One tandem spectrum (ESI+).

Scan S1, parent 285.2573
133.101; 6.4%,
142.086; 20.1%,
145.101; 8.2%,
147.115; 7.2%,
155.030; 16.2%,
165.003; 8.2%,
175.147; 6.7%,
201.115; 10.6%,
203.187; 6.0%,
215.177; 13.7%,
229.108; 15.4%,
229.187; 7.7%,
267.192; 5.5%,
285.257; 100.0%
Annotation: Tentative composition C21H33+. This scan alone may not settle the call. It comes off at 280 s.

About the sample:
Organism: Mus musculus
Method: QTOF positive mode
Material: macrophages
Genotype: wild type
Treatment: palmitate + oleate
Dataset: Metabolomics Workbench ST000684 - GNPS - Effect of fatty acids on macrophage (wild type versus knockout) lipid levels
